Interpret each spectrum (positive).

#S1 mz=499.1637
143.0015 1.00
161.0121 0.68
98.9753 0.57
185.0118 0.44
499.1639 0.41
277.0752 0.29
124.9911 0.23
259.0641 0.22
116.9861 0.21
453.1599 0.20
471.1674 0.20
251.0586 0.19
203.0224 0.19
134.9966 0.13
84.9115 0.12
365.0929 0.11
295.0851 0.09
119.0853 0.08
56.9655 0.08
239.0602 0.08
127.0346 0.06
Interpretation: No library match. Formula: undetermined. Losses from the precursor: CH2O2 to 453.1599. Fragments with one fitting formula: 119.0853 C9H11+. Elutes at 5.5 min.

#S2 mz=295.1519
295.1517 1.00 C14H24NaO5+ precursor
237.1103 0.97 C11H18NaO4+
123.0416 0.65 C5H8NaO2+
195.0994 0.44 C9H16NaO3+
179.0675 0.36 C8H12NaO3+
90.9767 0.17
181.0838 0.11 C8H14NaO3+
207.0997 0.10 C10H16NaO3+
137.0574 0.09 C6H10NaO2+
238.1142 0.08
194.0800 0.07
93.1126 0.07
51.0547 0.06
59.9713 0.05
Interpretation: Ion C14H24NaO5+, likely [M+Na]+ of C14H24O5; structure open. Confidence 0.82. Elutes at 10.7 min.
Chance of each structure for C14H24O5 [M+Na]+: CC(CC1COC(C)(C)O1)C1OC(C)(C)OC1C=O: 10% | CC=CC1OC(C)(C)OC1C(O)C1COC(C)(C)O1: 5% | something else: 85%

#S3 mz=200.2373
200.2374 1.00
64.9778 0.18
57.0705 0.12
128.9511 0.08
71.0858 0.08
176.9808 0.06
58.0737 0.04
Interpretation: Composition C13H30N+; not identified further. Elutes at 5.2 min.

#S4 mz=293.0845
156.9955 1.00 C6H5O3S+ from *S(=O)(=O)c1ccc(O)cc1
293.0831 0.41 C15H17O4S+ precursor
251.0368 0.18 C12H11O4S+
121.0399 0.15
111.0443 0.14 C6H7O2+
179.0683 0.13
109.0285 0.10 C6H5O2+
235.0954 0.09
190.8202 0.07
233.1145 0.07
123.0423 0.06
199.0410 0.06
235.1318 0.06
57.0165 0.04
Interpretation: [M+H]+ of C15H16O4S, probably 4-((4-Isopropoxyphenyl)sulfonyl)phenol, CC(C)Oc1ccc(S(=O)(=O)c2ccc(O)cc2)cc1. Class: Benzene and substituted derivatives. Confidence 0.88. Elutes at 4.9 min.
Chance of each structure for C15H16O4S [M+H]+: 4-((4-Isopropoxyphenyl)sulfonyl)phenol, CC(C)Oc1ccc(S(=O)(=O)c2ccc(O)cc2)cc1: 88% | something else: 12%

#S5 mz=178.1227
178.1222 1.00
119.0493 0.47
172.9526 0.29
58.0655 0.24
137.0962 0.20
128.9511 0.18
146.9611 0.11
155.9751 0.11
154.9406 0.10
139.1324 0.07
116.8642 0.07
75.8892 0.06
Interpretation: Composition C11H16NO+; not identified further. Elutes at 4.0 min.

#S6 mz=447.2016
119.0856 1.00 C9H11+
106.0779 0.23 C8H10+•
151.0755 0.22 C9H11O2+
121.0650 0.06 C8H9O+
120.0891 0.05
Interpretation: Ion C24H31O8+, likely [M+H]+ of C24H30O8; structure open. Confidence 0.72. Elutes at 4.7 min.
Chance of each structure for C24H30O8 [M+H]+: COc1ccc(C2OC3COC(c4ccc(C)c(C)c4)OC3C(C(O)CO)O2)cc1OC: 12% | COc1ccc(C2OCC3OC(c4ccc(C)c(C)c4)OC(C(O)CO)C3O2)cc1OC: 9% | something else: 79%

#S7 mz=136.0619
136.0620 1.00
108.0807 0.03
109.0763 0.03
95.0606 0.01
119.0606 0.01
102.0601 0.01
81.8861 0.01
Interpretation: Composition C5H6N5+; not identified further. Elutes at 11.8 min.

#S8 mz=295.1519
237.1101 1.00 C11H18NaO4+
295.1521 0.94 C14H24NaO5+ precursor
195.0994 0.48 C9H16NaO3+
123.0418 0.42 C5H8NaO2+
179.0683 0.41 C8H12NaO3+
90.9767 0.23
181.0837 0.10 C8H14NaO3+
137.0574 0.09 C6H10NaO2+
207.1005 0.07
158.9637 0.05
238.1128 0.04
Interpretation: Ion C14H24NaO5+, likely [M+Na]+ of C14H24O5; structure open. Confidence 0.82. Elutes at 11.7 min.
Chance of each structure for C14H24O5 [M+Na]+: CC(CC1COC(C)(C)O1)C1OC(C)(C)OC1C=O: 10% | CC=CC1OC(C)(C)OC1C(O)C1COC(C)(C)O1: 5% | something else: 85%

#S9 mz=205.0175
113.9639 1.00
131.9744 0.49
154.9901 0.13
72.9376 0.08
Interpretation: Likely inorganic or metal-containing ion. Confidence 0.80. Elutes at 7.5 min.

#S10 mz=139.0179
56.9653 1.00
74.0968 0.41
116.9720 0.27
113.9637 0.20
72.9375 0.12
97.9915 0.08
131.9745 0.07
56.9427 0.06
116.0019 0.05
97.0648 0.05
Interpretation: Likely inorganic or metal-containing ion. Confidence 0.80. Elutes at 6.2 min.

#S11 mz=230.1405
230.1408 1.00 C12H16N5+ precursor
148.0871 0.10 C8H10N3+
58.0657 0.09 C3H8N+
Interpretation: Ion C12H16N5+, likely [M+H]+ of C12H15N5; structure open. This scan alone may not settle the call. Confidence 0.81. Elutes at 6.8 min.

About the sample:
MS platform: Q Exactive
Run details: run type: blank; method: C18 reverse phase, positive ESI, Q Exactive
Dataset: SD Zoo - Rhino fecal samples 2019
